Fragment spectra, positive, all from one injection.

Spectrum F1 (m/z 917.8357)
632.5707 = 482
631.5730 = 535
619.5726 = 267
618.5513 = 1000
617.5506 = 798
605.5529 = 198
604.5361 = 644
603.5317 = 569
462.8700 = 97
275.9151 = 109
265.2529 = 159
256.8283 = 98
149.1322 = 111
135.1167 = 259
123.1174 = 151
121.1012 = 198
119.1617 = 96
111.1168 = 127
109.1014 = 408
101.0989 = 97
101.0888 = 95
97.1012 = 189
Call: Ion formula C58H110NO6+; adduct and structure open. The selected precursor is its M+1 isotope peak. The spectrum may be mixed. RT = 1307 s Energy setting: 30.

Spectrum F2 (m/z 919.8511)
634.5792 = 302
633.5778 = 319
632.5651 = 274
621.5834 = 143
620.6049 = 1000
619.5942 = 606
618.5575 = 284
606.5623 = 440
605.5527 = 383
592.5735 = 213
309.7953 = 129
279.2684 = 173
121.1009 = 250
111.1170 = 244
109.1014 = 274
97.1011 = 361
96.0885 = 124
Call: Best ion formula, uncertain: C58H112NO6+. The selected precursor is its M+1 isotope peak. The spectrum may be mixed. RT = 1306 s Energy setting: 30.

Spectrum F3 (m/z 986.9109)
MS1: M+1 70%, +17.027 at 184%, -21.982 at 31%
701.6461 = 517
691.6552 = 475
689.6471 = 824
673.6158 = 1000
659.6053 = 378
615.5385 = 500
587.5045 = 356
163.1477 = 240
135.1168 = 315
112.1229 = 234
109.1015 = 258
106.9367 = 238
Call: Ion formula C63H120NO6+; adduct and structure open. This scan alone may not settle the call. RT = 1307 s Energy setting: 30.

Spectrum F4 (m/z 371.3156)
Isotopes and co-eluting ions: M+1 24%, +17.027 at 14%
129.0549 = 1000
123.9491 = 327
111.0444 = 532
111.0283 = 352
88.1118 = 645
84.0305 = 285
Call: Tentatively Di(2-ethylhexyl) adipate, CCCCC(CC)COC(=O)CCCCC(=O)OCC(CC)CCCC or a related isomer (C22H42O4, [M+H]+). Much of the strong signal is not assigned to this ion. RT = 1308 s Energy setting: 30.

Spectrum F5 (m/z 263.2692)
146.1542 = 176 [C8H20NO+]
132.1381 = 1000 [C7H18NO+]
118.1219 = 77 [C6H16NO+]
97.8864 = 50
83.0108 = 46
Call: Best ion formula, uncertain: C14H35N2O2+. This scan alone may not settle the call. Confidence 0.73. RT = 1306 s Energy setting: 30.

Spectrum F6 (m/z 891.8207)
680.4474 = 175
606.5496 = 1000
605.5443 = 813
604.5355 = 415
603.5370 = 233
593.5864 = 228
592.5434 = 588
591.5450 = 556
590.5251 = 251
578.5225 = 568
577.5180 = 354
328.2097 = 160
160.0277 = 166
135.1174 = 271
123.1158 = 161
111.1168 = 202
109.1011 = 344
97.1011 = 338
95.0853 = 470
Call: Ion formula C56H108NO6+; adduct and structure open. The selected precursor is its M+1 isotope peak. The spectrum may be mixed. RT = 1307 s Energy setting: 30.

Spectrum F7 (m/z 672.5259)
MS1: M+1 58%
667.5397 = 208
414.9707 = 197
234.0269 = 178
191.0751 = 172
177.1131 = 297
133.0857 = 853 [C6H13O3+]
89.0596 = 1000 [C4H9O2+]
Call: Likely formula C34H70O11 ([M+NH4]+, ion C34H74NO11+). Likely class: Organooxygen compounds. This scan alone may not settle the call. Confidence 0.78. RT = 1307 s Energy setting: 30.
Ranked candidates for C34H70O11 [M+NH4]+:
- CCCCCCCCCCCCCCOCCOCCOCCOCCOCCOCCOCCOCCOCCOCCO (0.32)
- none of these (0.68)

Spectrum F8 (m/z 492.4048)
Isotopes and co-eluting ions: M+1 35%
102.1275 = 1000 [C6H16N+]
Call: Best ion formula, uncertain: C30H54NO4+. Confidence 0.72. RT = 1307 s Energy setting: 30.

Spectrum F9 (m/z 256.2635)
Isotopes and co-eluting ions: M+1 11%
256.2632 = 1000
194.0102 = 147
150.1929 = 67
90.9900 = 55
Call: Best ion formula, uncertain: C16H34NO+. This scan alone may not settle the call. RT = 1307 s Energy setting: 30.

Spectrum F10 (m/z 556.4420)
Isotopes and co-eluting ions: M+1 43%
371.2266 = 256 [C16H35O9+]
366.3560 = 108
354.9902 = 123
316.0948 = 102
177.1124 = 283 [C8H17O4+]
133.0857 = 1000 [C6H13O3+]
89.0595 = 890 [C4H9O2+]
Call: [M+NH4]+ of C28H58O9; probably Octaethylene glycol monododecyl ether, CCCCCCCCCCCCOCCOCCOCCOCCOCCOCCOCCOCCO or a near isomer. Likely class: Organooxygen compounds. Confidence 0.74. RT = 1307 s Energy setting: 30.
Ranked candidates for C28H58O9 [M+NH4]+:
- Octaethylene glycol monododecyl ether, CCCCCCCCCCCCOCCOCCOCCOCCOCCOCCOCCOCCO (0.74)
- none of these (0.26)

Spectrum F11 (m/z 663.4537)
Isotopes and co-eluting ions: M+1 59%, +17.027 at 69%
607.3910 = 189 [C38H56O4P+ (C4H8 lost)]
551.3291 = 588 [C34H48O4P+]
508.9785 = 45
495.2660 = 1000 [C30H40O4P+]
439.2023 = 298 [C26H32O4P+]
345.0174 = 49
336.1324 = 44
216.2694 = 49
147.8670 = 55
137.0968 = 49 [C9H13O+]
75.9944 = 52
Call: Likely Tris(2,4-di-tert-butylphenyl)phosphate, CC(C)(C)c1ccc(OP(=O)(Oc2ccc(C(C)(C)C)cc2C(C)(C)C)Oc2ccc(C(C)(C)C)cc2C(C)(C)C)c(C(C)(C)C)c1 (C42H63O4P, [M+H]+). Confidence 0.79. RT = 1308 s Energy setting: 30.
Ranked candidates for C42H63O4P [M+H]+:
- Tris(2,4-di-tert-butylphenyl)phosphate, CC(C)(C)c1ccc(OP(=O)(Oc2ccc(C(C)(C)C)cc2C(C)(C)C)Oc2ccc(C(C)(C)C)cc2C(C)(C)C)c(C(C)(C)C)c1 (0.79)
- tris(3,5-ditert-butylphenyl) phosphate, CC(C)(C)c1cc(OP(=O)(Oc2cc(C(C)(C)C)cc(C(C)(C)C)c2)Oc2cc(C(C)(C)C)cc(C(C)(C)C)c2)cc(C(C)(C)C)c1 (0.04)
- none of these (0.17)

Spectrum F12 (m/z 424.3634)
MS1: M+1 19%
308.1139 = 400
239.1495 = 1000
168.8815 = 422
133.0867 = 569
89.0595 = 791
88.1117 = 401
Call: Ion formula C22H50NO6+; adduct and structure open. RT = 1307 s Energy setting: 30.

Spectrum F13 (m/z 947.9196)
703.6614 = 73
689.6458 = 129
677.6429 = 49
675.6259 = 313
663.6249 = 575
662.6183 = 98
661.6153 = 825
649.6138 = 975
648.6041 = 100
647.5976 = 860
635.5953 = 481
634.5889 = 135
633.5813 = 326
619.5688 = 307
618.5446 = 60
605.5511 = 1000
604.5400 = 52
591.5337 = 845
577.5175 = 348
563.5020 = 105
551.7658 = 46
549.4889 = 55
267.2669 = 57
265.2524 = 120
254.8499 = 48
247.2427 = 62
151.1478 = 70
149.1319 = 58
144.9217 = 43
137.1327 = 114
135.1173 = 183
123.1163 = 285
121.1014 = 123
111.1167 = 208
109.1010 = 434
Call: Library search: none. No formula scored well. Fragments with one fitting formula: 151.1478 C11H19+, 149.1319 C11H17+, 137.1327 C10H17+, 123.1163 C9H15+, 121.1014 C9H13+, 111.1167 C8H15+, 109.1010 C8H13+. The spectrum may be mixed. RT = 1307 s Energy setting: 30.

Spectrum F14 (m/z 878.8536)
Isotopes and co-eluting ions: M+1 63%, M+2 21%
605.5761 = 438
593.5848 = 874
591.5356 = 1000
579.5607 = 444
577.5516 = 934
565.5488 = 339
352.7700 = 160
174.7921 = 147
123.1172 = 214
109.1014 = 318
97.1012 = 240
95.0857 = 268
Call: Ion formula C56H112NO5+; adduct and structure open. RT = 1307 s Energy setting: 30.

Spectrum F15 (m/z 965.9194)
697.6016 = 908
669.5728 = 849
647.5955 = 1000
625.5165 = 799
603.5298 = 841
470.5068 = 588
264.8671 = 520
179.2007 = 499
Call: Ion formula C60H121N2O6+; adduct and structure open. Another ion of the same compound would help confirm this. The spectrum may be mixed. RT = 1306 s Energy setting: 30.

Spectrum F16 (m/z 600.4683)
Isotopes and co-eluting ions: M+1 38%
177.1123 = 173 [C8H17O4+]
133.0861 = 882 [C6H13O3+]
89.0596 = 1000 [C4H9O2+]
80.8985 = 130
Call: [M+NH4]+ of C30H62O10; probably Polidocanol, CCCCCCCCCCCCOCCOCCOCCOCCOCCOCCOCCOCCOCCO or a near isomer. Likely class: Organooxygen compounds. Confidence 0.82. RT = 1307 s Energy setting: 30.
Ranked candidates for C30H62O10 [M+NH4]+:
- Polidocanol, CCCCCCCCCCCCOCCOCCOCCOCCOCCOCCOCCOCCOCCO (0.82)
- none of these (0.18)

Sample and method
Source: Caenorhabditis elegans
Mass spectrometer: Thermo Orbitrap ID-X Tribrid
Run details: material: whole worms (day 1 adults); genotype: wild type; time: day 1 adult; method: positive mode lipidomics, C18; medium: NGM plates with OP50, 51 mM NaCl; chromatography: Reversed phase; Thermo Accucore Vanquish C18+ UHPLC (100 x 2.1mm, 1.5um)
Study: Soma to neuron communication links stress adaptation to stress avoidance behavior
